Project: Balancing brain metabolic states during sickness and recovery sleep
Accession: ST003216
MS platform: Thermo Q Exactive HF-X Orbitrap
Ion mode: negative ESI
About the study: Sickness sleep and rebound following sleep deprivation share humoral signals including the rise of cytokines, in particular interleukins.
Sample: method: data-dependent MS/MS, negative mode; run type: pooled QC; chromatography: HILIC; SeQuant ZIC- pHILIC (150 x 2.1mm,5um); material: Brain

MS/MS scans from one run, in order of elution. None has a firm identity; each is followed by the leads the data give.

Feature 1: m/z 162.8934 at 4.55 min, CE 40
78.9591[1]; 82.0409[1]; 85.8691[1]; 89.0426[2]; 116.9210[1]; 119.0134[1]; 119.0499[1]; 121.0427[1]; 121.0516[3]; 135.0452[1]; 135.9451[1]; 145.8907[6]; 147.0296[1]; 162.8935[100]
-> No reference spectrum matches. No formula scored well.

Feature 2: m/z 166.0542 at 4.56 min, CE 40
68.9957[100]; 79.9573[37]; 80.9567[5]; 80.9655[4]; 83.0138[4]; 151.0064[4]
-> Tentative composition C5H12NO3S-. This scan alone may not settle the call. Much of the strong signal is not assigned to this ion.

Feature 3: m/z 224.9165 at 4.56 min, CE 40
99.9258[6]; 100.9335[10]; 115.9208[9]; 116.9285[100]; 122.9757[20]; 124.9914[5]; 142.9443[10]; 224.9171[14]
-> Reads as inorganic or metal-containing ion.

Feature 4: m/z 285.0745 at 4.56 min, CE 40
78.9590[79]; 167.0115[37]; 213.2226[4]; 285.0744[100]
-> Tentative composition C9H18O8P-. This scan alone may not settle the call.
Peaks: m/z 78.9590 O3P-; m/z 167.0115 C4H8O5P- (C5H10O3 lost); m/z 285.0744 C9H18O8P- (precursor)

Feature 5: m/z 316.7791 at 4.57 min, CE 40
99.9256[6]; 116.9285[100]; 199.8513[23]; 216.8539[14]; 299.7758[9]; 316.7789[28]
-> Reads as inorganic or metal-containing ion.

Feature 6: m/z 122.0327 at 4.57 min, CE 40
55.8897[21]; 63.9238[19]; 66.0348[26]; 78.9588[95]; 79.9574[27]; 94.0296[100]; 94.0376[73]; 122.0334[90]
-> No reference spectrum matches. No formula scored well. Mass differences fit CO to 94.0376.

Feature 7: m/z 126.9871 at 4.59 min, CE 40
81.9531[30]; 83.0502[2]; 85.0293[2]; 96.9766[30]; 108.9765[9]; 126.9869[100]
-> Reads as inorganic or metal-containing ion.

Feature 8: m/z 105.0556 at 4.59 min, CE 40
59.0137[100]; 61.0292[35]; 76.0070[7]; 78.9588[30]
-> [M-H]- of C4H10O3; a weak lead is Diethylene glycol, OCCOCCO or something close to it. Class: Organooxygen compounds.
Candidates for C4H10O3 [M-H]-, with the chance of each: Diethylene glycol, OCCOCCO 0.50; not listed 0.50
Peaks: m/z 59.0137 C2H3O2- (C2H6O lost); m/z 61.0292 C2H5O2- (C2H4O lost)

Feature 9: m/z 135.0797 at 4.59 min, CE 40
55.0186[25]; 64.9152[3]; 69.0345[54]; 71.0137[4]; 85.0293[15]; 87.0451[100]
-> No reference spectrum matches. No formula scored well. The spectrum may be mixed.

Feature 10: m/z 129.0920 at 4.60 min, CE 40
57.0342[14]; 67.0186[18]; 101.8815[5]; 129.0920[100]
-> Likely formula C7H14O2 ([M-H]-, ion C7H13O2-). The spectrum may be mixed.
Peaks: m/z 57.0342 C3H5O- (C4H8O lost); m/z 67.0186 C4H3O- (C3H10O lost); m/z 129.0920 C7H13O2- (precursor)

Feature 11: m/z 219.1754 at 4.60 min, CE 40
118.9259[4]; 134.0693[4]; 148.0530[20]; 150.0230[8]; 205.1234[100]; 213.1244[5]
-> Tentative composition C15H23O-. This scan alone may not settle the call. Much of the strong signal is not assigned to this ion.

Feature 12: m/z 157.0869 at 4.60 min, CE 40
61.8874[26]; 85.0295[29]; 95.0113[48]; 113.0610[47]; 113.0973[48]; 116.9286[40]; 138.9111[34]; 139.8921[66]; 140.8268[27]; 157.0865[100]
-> Tentative composition C8H13O3-. The spectrum may be mixed.

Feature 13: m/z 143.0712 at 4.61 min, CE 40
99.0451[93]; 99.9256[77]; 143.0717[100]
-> Composition C7H11O3-; not identified further. This scan alone may not settle the call. The spectrum may be mixed.
Peaks: m/z 99.0451 C5H7O2- (C2H4O lost); m/z 143.0717 C7H11O3- (precursor)

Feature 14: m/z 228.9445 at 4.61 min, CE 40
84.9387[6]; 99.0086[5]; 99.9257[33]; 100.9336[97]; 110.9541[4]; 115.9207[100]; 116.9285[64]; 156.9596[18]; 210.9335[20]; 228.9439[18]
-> Reads as inorganic or metal-containing ion.

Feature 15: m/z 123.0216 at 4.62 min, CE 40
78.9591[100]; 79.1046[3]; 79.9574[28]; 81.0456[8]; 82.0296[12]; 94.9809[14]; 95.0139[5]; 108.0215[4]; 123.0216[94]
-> Tentative composition C4H8ClO2-. Another ion of the same compound would help confirm this. The spectrum may be mixed.
Peaks: m/z 78.9591 CClO2- (C3H8 lost); m/z 123.0216 C4H8ClO2- (precursor)
